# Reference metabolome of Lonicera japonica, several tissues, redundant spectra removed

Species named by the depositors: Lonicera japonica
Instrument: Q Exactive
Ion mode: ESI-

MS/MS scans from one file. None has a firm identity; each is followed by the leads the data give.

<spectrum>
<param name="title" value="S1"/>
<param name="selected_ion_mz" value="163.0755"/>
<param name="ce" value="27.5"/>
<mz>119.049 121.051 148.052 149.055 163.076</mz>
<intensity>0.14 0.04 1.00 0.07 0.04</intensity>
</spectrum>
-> Candidate ion formulas, none certain: C5H12ClN4- (score 0.35, explains 60%). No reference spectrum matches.

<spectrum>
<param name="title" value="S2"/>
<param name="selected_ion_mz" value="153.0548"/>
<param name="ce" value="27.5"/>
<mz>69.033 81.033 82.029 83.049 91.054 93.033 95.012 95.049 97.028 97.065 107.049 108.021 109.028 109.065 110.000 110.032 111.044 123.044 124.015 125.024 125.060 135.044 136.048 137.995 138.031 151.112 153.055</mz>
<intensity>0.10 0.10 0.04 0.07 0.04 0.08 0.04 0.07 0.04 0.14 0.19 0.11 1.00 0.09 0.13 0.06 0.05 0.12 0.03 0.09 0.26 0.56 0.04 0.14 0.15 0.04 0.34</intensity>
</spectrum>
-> Losses from the precursor: H2O to 135.044, CO to 125.060, CH2O to 123.044, CH2O2 to 107.049. Low-mass fragments fit 138.031 C5H4N3O2-, 108.021 C4H2N3O-. No formula scored well. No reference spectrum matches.

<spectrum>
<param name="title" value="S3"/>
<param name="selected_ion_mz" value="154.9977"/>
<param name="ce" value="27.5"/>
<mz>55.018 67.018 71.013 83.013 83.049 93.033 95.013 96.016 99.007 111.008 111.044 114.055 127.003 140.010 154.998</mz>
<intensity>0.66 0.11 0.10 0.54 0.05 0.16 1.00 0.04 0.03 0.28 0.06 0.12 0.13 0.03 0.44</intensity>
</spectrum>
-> Losses from the precursor: CO to 127.003, CO2 to 111.008. No formula scored well. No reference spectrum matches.

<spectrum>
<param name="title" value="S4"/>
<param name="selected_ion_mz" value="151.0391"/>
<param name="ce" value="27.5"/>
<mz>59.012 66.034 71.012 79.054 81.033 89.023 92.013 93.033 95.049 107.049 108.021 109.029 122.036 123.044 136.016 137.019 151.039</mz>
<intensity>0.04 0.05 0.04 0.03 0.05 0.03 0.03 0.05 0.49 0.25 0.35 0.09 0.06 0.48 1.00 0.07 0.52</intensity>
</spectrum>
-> Losses from the precursor: CO to 123.044, CO2 to 107.049. Low-mass fragments fit 122.036 C5H4N3O-, 108.021 C4H2N3O-. No formula scored well. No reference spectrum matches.

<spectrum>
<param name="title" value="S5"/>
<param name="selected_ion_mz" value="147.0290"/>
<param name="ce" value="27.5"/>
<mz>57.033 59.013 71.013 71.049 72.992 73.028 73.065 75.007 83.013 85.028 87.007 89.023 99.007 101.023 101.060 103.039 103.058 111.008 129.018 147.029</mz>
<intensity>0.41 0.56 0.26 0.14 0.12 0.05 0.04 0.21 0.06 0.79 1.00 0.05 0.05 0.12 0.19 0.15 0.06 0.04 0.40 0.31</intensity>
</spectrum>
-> Losses from the precursor: H2O to 129.018, CO2 to 103.039, CH2O2 to 101.023, C2H4O2 to 87.007. No formula scored well. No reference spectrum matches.

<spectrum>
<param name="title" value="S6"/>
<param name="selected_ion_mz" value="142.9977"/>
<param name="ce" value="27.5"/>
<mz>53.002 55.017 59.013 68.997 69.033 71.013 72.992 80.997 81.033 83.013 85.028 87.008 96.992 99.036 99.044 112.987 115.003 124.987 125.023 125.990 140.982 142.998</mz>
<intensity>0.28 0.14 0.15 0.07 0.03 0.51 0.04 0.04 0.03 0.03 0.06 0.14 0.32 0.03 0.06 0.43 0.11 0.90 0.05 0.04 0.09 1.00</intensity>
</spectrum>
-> Losses from the precursor: H2O to 124.987, CO to 115.003, CH2O to 112.987, CH2O2 to 96.992. No formula scored well. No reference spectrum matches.

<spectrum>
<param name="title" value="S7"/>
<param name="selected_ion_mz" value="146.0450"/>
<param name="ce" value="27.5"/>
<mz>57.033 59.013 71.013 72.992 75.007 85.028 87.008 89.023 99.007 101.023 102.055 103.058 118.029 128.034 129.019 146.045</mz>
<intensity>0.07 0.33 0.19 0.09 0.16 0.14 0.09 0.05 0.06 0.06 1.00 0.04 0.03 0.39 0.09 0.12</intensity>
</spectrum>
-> Losses from the precursor: H2O to 128.034, CO2 to 102.055, C2H5NO2 to 71.013. No formula scored well. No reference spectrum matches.

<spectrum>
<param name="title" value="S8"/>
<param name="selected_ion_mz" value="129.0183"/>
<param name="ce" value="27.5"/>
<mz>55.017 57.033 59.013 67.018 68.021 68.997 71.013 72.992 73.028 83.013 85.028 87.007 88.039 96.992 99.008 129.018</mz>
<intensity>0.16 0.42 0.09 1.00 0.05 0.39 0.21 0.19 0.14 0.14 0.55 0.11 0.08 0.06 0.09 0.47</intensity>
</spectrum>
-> Losses from the precursor: CO2 to 85.028, CH2O2 to 83.013, C2H4O2 to 68.997, C2H2O3 to 55.017. No formula scored well. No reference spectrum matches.

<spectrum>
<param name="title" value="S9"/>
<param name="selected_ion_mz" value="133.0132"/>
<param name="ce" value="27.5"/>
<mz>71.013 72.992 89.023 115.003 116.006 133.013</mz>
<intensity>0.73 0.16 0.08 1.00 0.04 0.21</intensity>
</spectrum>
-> Losses from the precursor: H2O to 115.003, C2H4O2 to 72.992. No formula scored well. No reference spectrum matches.

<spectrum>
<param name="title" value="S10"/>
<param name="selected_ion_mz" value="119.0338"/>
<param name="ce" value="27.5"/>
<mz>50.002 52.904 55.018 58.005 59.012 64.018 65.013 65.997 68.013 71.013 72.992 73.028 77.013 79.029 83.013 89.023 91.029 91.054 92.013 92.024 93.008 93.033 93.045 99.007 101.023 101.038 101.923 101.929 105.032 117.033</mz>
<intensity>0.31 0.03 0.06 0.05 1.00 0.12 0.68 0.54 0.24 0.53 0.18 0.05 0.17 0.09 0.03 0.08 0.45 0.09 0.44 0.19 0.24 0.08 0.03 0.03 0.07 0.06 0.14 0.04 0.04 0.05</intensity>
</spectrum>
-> The ion at 59.012 would be the monomer if this is a proton-bound dimer. Losses from the precursor: HCN to 92.024, C2H6O to 72.992, C2H4O2 to 59.012. No formula scored well. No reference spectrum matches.

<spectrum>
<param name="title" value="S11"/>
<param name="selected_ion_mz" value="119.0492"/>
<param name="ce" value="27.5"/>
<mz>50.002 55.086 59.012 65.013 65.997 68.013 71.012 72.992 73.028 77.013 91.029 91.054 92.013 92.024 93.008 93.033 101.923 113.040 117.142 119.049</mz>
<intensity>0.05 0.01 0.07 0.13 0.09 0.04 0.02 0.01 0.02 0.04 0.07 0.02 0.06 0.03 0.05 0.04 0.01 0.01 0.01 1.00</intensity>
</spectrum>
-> Losses from the precursor: CO to 91.054. No formula scored well. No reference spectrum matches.

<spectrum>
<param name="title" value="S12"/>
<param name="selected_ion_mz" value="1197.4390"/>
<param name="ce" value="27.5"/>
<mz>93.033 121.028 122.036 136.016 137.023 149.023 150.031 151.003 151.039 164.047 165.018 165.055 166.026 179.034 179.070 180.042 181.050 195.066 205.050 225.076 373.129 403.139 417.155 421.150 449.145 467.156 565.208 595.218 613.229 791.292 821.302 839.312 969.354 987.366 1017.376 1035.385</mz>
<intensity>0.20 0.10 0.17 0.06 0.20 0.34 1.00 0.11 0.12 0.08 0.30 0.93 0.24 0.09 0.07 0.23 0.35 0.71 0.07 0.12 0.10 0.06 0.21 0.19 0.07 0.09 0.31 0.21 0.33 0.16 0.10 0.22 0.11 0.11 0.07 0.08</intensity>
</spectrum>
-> Low-mass fragments fit 166.026 C6H4N3O3-, 150.031 C6H4N3O2-, 122.036 C5H4N3O-. No formula scored well. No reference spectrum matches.

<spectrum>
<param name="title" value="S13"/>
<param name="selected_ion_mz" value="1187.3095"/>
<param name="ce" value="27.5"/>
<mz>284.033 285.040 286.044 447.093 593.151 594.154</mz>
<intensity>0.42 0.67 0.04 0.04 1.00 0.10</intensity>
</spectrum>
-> Composition C54H59O30-; not identified further.

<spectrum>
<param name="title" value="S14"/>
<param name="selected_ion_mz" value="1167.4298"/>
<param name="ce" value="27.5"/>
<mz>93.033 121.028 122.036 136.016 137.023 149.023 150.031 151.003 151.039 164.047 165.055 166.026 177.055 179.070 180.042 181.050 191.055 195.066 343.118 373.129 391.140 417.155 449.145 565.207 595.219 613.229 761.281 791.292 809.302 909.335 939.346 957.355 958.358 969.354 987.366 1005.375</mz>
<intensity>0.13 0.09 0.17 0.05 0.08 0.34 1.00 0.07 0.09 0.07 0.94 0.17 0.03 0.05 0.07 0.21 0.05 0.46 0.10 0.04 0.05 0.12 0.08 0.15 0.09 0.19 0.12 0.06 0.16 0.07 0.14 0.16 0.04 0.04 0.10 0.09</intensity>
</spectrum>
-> Low-mass fragments fit 166.026 C6H4N3O3-, 150.031 C6H4N3O2-, 122.036 C5H4N3O-. No formula scored well. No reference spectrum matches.

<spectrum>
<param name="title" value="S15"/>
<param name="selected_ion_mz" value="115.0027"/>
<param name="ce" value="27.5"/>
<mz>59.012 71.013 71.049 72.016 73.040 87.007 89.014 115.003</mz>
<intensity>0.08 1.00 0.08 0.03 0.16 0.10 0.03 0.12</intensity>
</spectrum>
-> Losses from the precursor: CO to 87.007, CO2 to 71.013. No formula scored well. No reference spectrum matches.
